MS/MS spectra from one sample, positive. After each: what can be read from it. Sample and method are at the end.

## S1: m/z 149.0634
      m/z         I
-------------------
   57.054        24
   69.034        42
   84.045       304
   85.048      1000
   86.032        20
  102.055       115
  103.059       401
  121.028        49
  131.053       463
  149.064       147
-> Ion formula C5H10NO4+; adduct and structure open. What was isolated is the M+1 isotope of that ion. Retention time: 1.9 min.

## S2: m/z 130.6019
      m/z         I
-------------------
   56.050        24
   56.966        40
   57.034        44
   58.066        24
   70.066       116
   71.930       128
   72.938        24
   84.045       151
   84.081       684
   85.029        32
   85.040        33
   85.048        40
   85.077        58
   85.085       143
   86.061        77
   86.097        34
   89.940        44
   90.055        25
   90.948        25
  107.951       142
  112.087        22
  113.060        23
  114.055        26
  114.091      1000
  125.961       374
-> Formula: undetermined. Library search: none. Retention time: 2.0 min.

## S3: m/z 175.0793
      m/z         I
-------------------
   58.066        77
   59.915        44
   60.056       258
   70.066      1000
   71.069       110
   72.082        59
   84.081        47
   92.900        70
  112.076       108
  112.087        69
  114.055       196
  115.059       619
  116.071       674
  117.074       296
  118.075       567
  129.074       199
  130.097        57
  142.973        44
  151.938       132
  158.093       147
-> C7H12NO4+; most likely C7H11NO4 as [M+H]+. No structure assigned. What was isolated is the M+1 isotope of that ion. Retention time: 2.0 min.

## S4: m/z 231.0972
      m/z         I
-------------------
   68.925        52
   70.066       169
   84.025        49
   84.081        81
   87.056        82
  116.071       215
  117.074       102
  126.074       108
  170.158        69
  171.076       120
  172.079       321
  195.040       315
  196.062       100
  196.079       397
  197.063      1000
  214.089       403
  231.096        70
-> Ion formula C9H15N2O5+; adduct and structure open. A better scan would help confirm this. Some main peaks are unassigned, so the spectrum may be mixed. Retention time: 2.1 min.

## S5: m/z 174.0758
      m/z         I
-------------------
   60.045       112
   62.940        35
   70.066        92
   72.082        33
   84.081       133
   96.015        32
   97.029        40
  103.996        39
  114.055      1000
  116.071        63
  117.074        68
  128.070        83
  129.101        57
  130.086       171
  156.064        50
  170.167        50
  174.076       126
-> C7H12NO4+; most likely C7H11NO4 as [M+H]+. No structure assigned. Class: Carboxylic acids and derivatives. Retention time: 2.2 min.
Annotated peaks: 60.045 = C2H6NO+ | 70.066 = C4H8N+ | 84.081 = C5H10N+ (C2H2O4 lost) | 114.055 = C5H8NO2+ (C2H4O2 lost) | 116.071 = C5H10NO2+ (C2H2O2 lost) | 128.070 = C6H10NO2+ (CH2O2 lost) | 130.086 = C6H12NO2+ (CO2 lost) | 174.076 = C7H12NO4+ precursor

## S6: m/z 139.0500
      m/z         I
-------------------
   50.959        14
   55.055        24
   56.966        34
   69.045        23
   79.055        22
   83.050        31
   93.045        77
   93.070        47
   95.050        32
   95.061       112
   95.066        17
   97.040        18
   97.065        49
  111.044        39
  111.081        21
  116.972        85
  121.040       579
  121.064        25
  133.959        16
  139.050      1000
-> [M+H]+ of C6H6N2O2; best candidate, uncertain: Urocanic acid, O=C(O)C=Cc1cnc[nH]1. Retention time: 2.2 min.
Possible structures for C6H6N2O2 [M+H]+ (probability): Urocanic acid, O=C(O)C=Cc1cnc[nH]1, p=63% | none of these, p=37%
Annotated peaks: 55.055 = C4H7+ (C2N2O2 lost) | 83.050 = C5H7O+ (CN2O lost) | 93.045 = C5H5N2+ (CH2O2 lost) | 95.061 = C5H7N2+ (CO2 lost) | 121.040 = C6H5N2O+ (H2O lost) | 139.050 = C6H7N2O2+ precursor

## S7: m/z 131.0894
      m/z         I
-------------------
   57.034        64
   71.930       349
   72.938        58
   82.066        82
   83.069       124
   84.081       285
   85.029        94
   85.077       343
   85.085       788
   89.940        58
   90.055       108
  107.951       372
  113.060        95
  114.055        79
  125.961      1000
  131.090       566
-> Ion formula C6H12NO2+; adduct and structure open. What was isolated is the M+1 isotope of that ion. Retention time: 2.2 min.

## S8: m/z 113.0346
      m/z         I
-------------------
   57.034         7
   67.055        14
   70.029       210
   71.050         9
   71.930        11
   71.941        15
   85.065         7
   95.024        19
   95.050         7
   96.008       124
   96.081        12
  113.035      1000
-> Likely Uracil, O=c1cc[nH]c(=O)[nH]1 (C4H4N2O2, [M+H]+). Class: Diazines. Retention time: 2.4 min.
Possible structures for C4H4N2O2 [M+H]+ (probability): Uracil, O=c1cc[nH]c(=O)[nH]1, p=78% | none of these, p=22%
Annotated peaks: 70.029 = C3H4NO+ (HNCO lost) | 95.024 = C4H3N2O+ (H2O lost) | 96.008 = C4H2NO2+ (NH3 lost) | 113.035 = C4H5N2O2+ precursor

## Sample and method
Instrument: Q Exactive
Material: sewage sludge
Method: iterative inclusion list acquisition
Study: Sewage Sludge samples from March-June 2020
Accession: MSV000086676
